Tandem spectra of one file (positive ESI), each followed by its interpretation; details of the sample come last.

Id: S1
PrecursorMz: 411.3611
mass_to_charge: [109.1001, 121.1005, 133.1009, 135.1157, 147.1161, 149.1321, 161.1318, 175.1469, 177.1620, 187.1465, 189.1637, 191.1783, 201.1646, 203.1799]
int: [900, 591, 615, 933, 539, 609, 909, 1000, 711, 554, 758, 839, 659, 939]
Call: Likely formula C29H46O ([M+H]+, ion C29H47O+). Class: Prenol lipids. (p = 0.83). Elutes at 559 s.
Structure candidates for C29H46O [M+H]+, most likely first: CC1(C)CCC2CCC3(C)C(=CCC4C5(C)CCC(=O)C(C)(C)C5CCC43C)C2C1: 15%; CC1CCC2(C)CCC3(C)C(=CCC4C5(C)CCC(=O)C(C)C5CCC43C)C2C1C: 3%; none of these: 82%
Peak assignments: 109.1001: C8H13+; 121.1005: C9H13+; 133.1009: C10H13+; 135.1157: C10H15+; 147.1161: C11H15+; 149.1321: C11H17+; 161.1318: C12H17+; 175.1469: C13H19+; 187.1465: C14H19+; 189.1637: C14H21+; 191.1783: C14H23+

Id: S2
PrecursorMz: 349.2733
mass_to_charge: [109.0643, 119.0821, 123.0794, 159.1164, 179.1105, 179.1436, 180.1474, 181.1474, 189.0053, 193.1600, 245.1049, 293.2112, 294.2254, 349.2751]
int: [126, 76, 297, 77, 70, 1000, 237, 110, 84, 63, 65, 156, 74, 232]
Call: Ion formula probably C22H37O3+. A better scan would help confirm this. Elutes at 559 s.

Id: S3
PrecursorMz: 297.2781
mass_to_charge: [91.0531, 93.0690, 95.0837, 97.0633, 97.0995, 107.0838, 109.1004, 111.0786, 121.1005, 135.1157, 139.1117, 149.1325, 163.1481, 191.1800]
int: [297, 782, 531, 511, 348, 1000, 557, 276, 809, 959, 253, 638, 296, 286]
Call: Composition C19H37O2+; not identified further. (p = 1.00). Elutes at 560 s.
Peak assignments: 91.0531: C7H7+; 93.0690: C7H9+; 109.1004: C8H13+; 121.1005: C9H13+; 135.1157: C10H15+; 139.1117: C9H15O+; 149.1325: C11H17+; 163.1481: C12H19+

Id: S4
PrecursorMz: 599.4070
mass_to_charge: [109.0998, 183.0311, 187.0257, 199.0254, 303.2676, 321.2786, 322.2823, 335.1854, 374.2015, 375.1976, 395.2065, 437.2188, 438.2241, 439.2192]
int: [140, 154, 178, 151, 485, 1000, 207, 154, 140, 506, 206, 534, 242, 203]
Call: No confident formula. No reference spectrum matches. Elutes at 562 s.

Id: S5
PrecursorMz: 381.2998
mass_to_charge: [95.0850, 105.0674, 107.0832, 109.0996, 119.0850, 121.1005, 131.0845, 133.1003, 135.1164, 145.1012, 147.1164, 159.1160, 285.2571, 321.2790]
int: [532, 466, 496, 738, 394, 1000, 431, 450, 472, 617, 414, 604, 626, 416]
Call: Likely formula C23H40O4 ([M+H]+, ion C23H41O4+). (p = 0.70). Elutes at 563 s.
Peak assignments: 95.0850: C7H11+; 119.0850: C9H11+; 121.1005: C9H13+; 131.0845: C10H11+; 133.1003: C10H13+; 135.1164: C10H15+; 145.1012: C11H13+; 147.1164: C11H15+; 159.1160: C12H15+; 285.2571: C21H33+; 321.2790: C21H37O2+

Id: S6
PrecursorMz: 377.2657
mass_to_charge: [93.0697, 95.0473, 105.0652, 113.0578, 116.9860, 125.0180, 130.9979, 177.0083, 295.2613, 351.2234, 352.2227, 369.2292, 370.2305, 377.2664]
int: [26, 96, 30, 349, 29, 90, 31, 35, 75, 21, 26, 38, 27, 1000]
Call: Ion formula probably C21H38NaO4+. A better scan would help confirm this. (p = 0.70). Elutes at 570 s.
Peak assignments: 93.0697: C7H9+; 95.0473: C4H8NaO+; 113.0578: C4H10NaO2+; 295.2613: C19H35O2+; 377.2664: C21H38NaO4+ (precursor)

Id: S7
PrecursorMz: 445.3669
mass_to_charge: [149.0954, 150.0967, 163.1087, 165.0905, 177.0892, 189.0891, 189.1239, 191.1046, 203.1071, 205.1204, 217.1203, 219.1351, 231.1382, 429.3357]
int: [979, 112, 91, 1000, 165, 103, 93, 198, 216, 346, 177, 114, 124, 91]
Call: Composition C29H49O3+; not identified further. A better scan would help confirm this. (p = 0.98). Elutes at 577 s.
Peak assignments: 149.0954: C10H13O+; 165.0905: C10H13O2+; 231.1382: C15H19O2+; 429.3357: C28H45O3+

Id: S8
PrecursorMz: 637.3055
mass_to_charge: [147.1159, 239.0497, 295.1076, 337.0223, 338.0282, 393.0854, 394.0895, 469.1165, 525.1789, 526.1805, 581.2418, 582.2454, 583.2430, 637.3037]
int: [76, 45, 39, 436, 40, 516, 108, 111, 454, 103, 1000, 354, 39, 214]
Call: Ion formula probably C33H51O8P2+. (p = 0.58). Elutes at 582 s.
Structure candidates for C33H50O8P2 [M+H]+, most likely first: CC(C)(C)c1ccc(OP2(=O)OCC3(CO2)COP(=O)(Oc2ccc(C(C)(C)C)cc2C(C)(C)C)OC3)c(C(C)(C)C)c1: 29%; none of these: 71%
Peak assignments: 147.1159: C11H15+; 337.0223: C11H15O8P2+; 393.0854: C15H23O8P2+; 469.1165: C21H27O8P2+; 525.1789: C25H35O8P2+; 581.2418: C29H43O8P2+; 637.3037: C33H51O8P2+ (precursor)

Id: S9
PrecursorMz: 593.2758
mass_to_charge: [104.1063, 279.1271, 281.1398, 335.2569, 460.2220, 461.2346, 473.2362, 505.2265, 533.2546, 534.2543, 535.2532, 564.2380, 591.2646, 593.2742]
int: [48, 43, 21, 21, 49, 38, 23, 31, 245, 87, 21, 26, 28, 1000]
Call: Mass differences fit C2H4O2 to 533.2546. By mass alone: 104.1063 C5H14NO+. Commonly read as 104.1063 (choline), though other structures fit. No confident formula. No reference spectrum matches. Elutes at 584 s.

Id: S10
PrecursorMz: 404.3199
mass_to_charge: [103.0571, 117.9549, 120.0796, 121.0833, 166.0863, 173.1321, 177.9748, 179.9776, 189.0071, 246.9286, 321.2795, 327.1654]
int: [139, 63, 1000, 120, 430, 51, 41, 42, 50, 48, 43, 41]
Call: By mass alone: 173.1321 C13H17+, 166.0863 C9H12NO2+, 120.0796 C8H10N+. Commonly read as 120.0796 (phenylalanine immonium), though other structures fit. Tentative formulas, best first: C22H46NO3S+ (55% of fragment height). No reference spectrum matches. Elutes at 586 s.

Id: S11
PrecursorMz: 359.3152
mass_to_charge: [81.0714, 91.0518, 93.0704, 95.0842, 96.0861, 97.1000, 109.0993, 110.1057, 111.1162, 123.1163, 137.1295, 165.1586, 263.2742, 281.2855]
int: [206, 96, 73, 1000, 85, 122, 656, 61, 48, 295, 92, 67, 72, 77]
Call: By mass alone: 123.1163 C9H15+, 97.1000 C7H13+. No confident formula. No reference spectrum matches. Elutes at 590 s.

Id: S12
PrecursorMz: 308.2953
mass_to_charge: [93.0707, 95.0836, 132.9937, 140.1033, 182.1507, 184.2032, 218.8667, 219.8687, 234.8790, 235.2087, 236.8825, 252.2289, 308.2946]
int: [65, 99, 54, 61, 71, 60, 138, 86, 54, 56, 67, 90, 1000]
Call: Composition C20H38NO+; not identified further. A better scan would help confirm this. Elutes at 602 s.

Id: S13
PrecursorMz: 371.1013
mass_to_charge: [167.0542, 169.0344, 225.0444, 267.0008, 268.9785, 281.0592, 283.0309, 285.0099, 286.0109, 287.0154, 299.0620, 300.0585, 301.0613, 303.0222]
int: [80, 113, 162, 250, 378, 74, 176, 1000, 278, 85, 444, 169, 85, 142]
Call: Reads as siloxane background ion. (p = 0.95). Elutes at 603 s.

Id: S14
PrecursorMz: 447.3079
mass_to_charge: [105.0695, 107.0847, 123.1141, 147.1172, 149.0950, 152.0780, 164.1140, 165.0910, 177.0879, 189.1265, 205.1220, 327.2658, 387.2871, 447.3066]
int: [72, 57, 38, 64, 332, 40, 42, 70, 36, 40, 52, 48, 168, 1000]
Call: Ion formula probably C25H44NaO5+. (p = 0.54). Elutes at 611 s.
Peak assignments: 105.0695: C8H9+; 107.0847: C8H11+; 147.1172: C11H15+; 149.0950: C10H13O+; 165.0910: C10H13O2+; 177.0879: C9H14NaO2+; 189.1265: C13H17O+; 205.1220: C13H17O2+; 447.3066: C25H44NaO5+ (precursor)

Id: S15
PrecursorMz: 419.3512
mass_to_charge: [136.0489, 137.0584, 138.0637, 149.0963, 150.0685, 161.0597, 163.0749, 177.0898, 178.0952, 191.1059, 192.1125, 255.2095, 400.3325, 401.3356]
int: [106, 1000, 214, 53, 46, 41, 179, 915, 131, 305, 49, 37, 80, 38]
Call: Tentatively Cc1cc(O)cc2c1OC(C)(CCCC(C)CCCC(C)CCCC(C)CO)CC2 or a related isomer (C27H46O3, [M+H]+). (p = 0.52). Elutes at 612 s.
Structure candidates for C27H46O3 [M+H]+, most likely first: Cc1cc(O)cc2c1OC(C)(CCCC(C)CCCC(C)CCCC(C)CO)CC2: 30%; none of these: 70%
Peak assignments: 137.0584: C8H9O2+; 149.0963: C10H13O+; 161.0597: C10H9O2+; 163.0749: C10H11O2+; 177.0898: C11H13O2+; 191.1059: C12H15O2+

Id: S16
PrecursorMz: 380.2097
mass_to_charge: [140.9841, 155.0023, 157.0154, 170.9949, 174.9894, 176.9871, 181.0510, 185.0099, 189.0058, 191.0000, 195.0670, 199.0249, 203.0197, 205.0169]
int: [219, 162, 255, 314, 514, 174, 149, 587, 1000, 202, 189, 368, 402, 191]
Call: Reads as metal adduct ion. (p = 0.60). Elutes at 615 s.

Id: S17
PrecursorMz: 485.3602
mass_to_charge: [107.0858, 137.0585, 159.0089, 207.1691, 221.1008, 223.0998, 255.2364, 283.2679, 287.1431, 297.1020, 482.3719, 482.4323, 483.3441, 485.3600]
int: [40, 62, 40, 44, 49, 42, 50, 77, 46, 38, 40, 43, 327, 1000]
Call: By mass alone: 107.0858 C8H11+. No confident formula. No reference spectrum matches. Elutes at 617 s.

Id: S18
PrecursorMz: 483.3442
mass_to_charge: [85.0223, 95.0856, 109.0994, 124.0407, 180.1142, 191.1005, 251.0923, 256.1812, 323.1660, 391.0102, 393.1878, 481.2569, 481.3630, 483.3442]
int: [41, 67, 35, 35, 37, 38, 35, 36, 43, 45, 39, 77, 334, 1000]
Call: Ion formula probably C29H48NaO4+. Another ion of the same compound would help confirm this. Elutes at 618 s.

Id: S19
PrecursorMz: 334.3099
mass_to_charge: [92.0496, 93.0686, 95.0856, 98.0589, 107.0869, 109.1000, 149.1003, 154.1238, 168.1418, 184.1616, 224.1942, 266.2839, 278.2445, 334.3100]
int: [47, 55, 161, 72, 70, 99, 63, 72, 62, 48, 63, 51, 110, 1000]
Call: Composition C22H40NO+; not identified further. Elutes at 619 s.

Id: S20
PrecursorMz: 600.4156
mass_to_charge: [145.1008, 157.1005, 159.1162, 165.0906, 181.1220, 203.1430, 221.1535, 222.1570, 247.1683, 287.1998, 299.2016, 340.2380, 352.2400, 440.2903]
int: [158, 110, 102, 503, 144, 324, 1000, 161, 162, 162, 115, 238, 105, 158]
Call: By mass alone: 159.1162 C12H15+, 157.1005 C12H13+, 145.1008 C11H13+. No confident formula. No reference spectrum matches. Elutes at 630 s.

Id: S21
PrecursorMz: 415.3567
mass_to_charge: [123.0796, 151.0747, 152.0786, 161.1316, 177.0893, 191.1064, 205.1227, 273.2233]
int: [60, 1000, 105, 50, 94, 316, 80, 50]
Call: Likely formula C28H46O2 ([M+H]+, ion C28H47O2+). (p = 0.70). Elutes at 633 s.
Structure candidates for C28H46O2 [M+H]+, most likely first: CC(C)=CCCC(C)CCCC(C)CCCC1(C)CCc2cc(O)c(C)c(C)c2O1: 15%; CC(C)=CCCC(C)CCCC(C)CCCC1(C)CCc2c(C)c(O)cc(C)c2O1: 13%; none of these: 72%
Peak assignments: 123.0796: C8H11O+; 151.0747: C9H11O2+; 161.1316: C12H17+; 177.0893: C11H13O2+; 191.1064: C12H15O2+

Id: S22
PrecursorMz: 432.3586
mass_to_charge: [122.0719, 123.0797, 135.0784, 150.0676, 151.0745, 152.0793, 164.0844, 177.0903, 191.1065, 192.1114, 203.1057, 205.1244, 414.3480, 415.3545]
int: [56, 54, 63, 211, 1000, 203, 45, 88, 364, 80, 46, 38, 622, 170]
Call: Mass differences fit H2O to 414.3480. Tentative formulas, best first: C26H46N3O2+ (75% of fragment height); C24H51NO3P+ (67% of fragment height). The first would be C26H45N3O2 as [M+H]+. If C26H46N3O2+: assigned ions: 414.3480 C26H44N3O+, 203.1057 C13H15O2+, 191.1065 C12H15O2+, 177.0903 C11H13O2+, 151.0745 C9H11O2+, 123.0797 C8H11O+. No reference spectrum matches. Elutes at 633 s.

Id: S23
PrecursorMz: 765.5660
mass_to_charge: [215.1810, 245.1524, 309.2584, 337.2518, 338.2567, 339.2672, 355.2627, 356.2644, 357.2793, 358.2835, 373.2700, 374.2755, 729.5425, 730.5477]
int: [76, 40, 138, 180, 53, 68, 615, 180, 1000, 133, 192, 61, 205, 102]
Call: Ion formula probably C48H77O7+. Elutes at 635 s.

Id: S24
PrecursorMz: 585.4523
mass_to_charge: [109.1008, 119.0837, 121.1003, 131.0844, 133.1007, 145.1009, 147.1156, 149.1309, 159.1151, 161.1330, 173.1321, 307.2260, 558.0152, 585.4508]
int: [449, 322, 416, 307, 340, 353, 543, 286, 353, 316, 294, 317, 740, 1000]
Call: Ion formula probably C37H61O5+. Elutes at 637 s.

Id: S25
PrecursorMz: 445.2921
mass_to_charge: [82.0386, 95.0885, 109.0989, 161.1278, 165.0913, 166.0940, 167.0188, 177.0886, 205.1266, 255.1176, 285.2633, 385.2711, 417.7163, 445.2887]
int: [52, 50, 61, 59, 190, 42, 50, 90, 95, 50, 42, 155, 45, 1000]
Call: Mass differences fit C2H4O2 to 385.2711. By mass alone: 161.1278 C7H17N2O2+. No confident formula. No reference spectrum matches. Elutes at 638 s.

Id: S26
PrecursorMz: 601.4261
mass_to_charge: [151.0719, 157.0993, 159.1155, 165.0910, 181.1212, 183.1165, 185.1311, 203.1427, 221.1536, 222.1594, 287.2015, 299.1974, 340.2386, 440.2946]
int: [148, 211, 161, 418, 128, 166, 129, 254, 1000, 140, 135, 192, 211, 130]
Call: Ion formula probably C40H57O4+. (p = 0.80). Elutes at 662 s.
Peak assignments: 159.1155: C12H15+; 165.0910: C10H13O2+; 181.1212: C11H17O2+; 183.1165: C14H15+; 185.1311: C14H17+; 203.1427: C14H19O+; 221.1536: C14H21O2+; 340.2386: C23H32O2+•

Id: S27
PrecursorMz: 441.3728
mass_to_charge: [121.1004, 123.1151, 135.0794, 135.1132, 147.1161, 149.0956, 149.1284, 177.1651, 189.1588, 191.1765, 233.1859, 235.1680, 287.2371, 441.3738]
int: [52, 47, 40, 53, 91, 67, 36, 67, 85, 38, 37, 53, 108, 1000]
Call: By mass alone: 149.0956 C10H13O+, 147.1161 C11H15+, 121.1004 C9H13+. No confident formula. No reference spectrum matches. Elutes at 669 s.

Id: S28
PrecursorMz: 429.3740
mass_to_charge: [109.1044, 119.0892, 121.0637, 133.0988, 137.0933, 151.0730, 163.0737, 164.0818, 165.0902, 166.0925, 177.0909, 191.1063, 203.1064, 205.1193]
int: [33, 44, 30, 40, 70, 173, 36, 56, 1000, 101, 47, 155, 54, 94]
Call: Likely formula C29H48O2 ([M+H]+, ion C29H49O2+). (p = 0.81). Elutes at 670 s.
Structure candidates for C29H48O2 [M+H]+, most likely first: Cc1c(C)c2c(c(C)c1O)CCC(C)(C=CCC(C)CCCC(C)CCCC(C)C)O2: 19%; Cc1c(C)c2c(c(C)c1O)CCC(C)(CCCC(C)CCCC(C)CCC1CC1C)O2: 5%; C=C(C)C(CCC(C)CCCC(C)C)CCC1(C)CCc2c(C)c(O)c(C)c(C)c2O1: 4%; CCCCCCCCCCCCCC=CCC1(C)CCc2c(C)c(O)c(C)c(C)c2O1: 3%; none of these: 69%
Peak assignments: 165.0902: C10H13O2+; 177.0909: C11H13O2+; 191.1063: C12H15O2+; 203.1064: C13H15O2+

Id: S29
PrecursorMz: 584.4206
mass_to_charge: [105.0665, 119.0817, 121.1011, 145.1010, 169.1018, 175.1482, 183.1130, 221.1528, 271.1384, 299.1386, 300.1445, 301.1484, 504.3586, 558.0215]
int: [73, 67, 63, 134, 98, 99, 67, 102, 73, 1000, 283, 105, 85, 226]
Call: By mass alone: 145.1010 C11H13+, 121.1011 C9H13+. No confident formula. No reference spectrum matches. Elutes at 671 s.

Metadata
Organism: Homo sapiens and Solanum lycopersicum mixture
Acquired on: maXis
This injection: material: mixture of human serum (NIST SRM 1950), human fecal extracts and tomato seedling extract; serum percent: 40; extract: 70/30 methanol/water, SPE Oasis HLB
Dataset: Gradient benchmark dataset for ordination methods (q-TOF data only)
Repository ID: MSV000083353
